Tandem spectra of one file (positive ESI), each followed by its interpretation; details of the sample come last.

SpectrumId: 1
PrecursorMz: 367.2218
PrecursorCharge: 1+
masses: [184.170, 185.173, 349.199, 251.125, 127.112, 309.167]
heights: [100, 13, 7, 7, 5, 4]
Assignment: Ranked ion formulas (unconfirmed): C19H31N2O5+, score 0.21. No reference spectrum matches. Retention time: 2.9 min.

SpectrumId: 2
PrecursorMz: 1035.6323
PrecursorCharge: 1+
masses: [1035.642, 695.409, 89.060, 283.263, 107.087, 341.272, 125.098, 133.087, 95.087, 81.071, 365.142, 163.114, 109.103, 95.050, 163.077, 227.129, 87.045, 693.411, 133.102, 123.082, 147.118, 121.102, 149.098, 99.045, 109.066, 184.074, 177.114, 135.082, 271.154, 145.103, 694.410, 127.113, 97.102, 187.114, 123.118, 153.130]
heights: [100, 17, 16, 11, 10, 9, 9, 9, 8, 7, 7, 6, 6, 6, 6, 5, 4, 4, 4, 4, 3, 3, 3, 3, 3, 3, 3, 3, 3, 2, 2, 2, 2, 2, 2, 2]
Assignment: Small ions: 89.060 C4H9O2+. No confident formula. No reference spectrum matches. Retention time: 5.4 min.

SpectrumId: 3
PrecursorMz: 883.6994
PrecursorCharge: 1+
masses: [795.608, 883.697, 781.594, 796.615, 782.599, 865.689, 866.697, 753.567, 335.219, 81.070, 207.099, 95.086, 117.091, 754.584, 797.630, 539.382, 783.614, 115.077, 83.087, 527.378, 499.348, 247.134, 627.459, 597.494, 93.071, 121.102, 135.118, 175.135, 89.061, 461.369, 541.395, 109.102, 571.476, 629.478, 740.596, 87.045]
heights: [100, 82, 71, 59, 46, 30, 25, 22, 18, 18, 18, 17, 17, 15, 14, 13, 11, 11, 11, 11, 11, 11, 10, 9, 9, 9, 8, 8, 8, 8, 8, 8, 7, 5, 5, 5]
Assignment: Losses from the precursor: H2O to 865.689. Small ions: 117.091 C6H13O2+, 95.086 C7H11+, 81.070 C6H9+. No confident formula. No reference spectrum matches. Retention time: 6.9 min.

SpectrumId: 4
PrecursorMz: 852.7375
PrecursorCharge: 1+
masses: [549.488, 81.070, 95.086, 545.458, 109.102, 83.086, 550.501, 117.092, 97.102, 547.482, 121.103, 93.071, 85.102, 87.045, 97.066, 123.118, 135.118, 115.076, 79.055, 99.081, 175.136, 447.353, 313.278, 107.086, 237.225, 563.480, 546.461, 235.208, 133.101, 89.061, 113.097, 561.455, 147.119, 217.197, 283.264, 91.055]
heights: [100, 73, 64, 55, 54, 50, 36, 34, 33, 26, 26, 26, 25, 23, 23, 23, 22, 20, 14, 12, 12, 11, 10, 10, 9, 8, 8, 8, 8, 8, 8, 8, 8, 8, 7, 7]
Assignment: Small ions: 133.101 C10H13+, 109.102 C8H13+, 95.086 C7H11+, 83.086 C6H11+, 81.070 C6H9+, 79.055 C6H7+. No confident formula. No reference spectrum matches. Retention time: 6.9 min.

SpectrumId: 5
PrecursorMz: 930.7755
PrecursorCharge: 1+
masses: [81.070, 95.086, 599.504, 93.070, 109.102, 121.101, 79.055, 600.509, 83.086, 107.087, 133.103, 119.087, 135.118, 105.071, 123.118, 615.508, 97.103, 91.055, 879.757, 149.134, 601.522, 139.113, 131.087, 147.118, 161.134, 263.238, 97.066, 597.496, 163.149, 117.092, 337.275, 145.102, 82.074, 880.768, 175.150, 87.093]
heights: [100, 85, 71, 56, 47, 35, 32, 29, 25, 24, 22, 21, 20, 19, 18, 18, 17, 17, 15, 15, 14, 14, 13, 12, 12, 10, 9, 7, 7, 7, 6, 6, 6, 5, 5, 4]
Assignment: Best ion formula, uncertain: C57H104NO8+. Retention time: 6.9 min.
Annotated peaks: m/z 879.757 C53H101NO8+•; m/z 601.522 C39H69O4+; m/z 599.504 C39H67O4+; m/z 337.275 C21H37O3+; m/z 263.238 C18H31O+; m/z 163.149 C12H19+; m/z 161.134 C12H17+; m/z 145.102 C11H13+; m/z 117.092 C6H13O2+; m/z 109.102 C8H13+; m/z 107.087 C8H11+; m/z 95.086 C7H11+; m/z 93.070 C7H9+; m/z 83.086 C6H11+; m/z 81.070 C6H9+; m/z 79.055 C6H7+

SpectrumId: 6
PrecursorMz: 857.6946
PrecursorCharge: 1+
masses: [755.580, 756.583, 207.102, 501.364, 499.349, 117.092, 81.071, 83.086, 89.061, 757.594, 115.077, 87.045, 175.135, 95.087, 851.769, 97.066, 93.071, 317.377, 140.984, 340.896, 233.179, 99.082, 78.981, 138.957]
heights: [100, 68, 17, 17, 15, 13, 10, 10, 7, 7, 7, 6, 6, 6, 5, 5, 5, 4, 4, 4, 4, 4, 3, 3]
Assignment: Small ions: 83.086 C6H11+, 81.071 C6H9+. No confident formula. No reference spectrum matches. Retention time: 7.0 min.

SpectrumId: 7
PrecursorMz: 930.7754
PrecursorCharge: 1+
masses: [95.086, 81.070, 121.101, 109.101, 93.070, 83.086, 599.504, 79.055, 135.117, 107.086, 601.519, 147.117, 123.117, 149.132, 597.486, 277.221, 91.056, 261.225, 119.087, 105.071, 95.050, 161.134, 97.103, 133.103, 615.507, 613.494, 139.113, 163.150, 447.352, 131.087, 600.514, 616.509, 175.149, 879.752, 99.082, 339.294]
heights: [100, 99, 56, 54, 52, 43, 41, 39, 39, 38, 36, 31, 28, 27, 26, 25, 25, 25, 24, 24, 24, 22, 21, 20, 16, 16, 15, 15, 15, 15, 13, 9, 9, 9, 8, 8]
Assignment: Best ion formula, uncertain: C57H104NO8+. Retention time: 7.7 min.
Annotated peaks: m/z 601.519 C39H69O4+; m/z 600.514 C39H68O4+•; m/z 599.504 C39H67O4+; m/z 447.352 C31H45NO+•; m/z 175.149 C13H19+; m/z 149.132 C11H17+; m/z 147.117 C11H15+; m/z 135.117 C10H15+; m/z 123.117 C9H15+; m/z 109.101 C8H13+; m/z 107.086 C8H11+; m/z 99.082 C6H11O+; m/z 95.086 C7H11+; m/z 93.070 C7H9+; m/z 83.086 C6H11+; m/z 81.070 C6H9+; m/z 79.055 C6H7+

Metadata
Listed for the study as a whole: Homo sapiens, environmental samples
Instrument: Orbitrap (Q-Exactive)
Study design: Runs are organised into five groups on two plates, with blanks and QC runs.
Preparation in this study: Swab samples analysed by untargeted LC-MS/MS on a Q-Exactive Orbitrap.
This injection: material: swab
Repository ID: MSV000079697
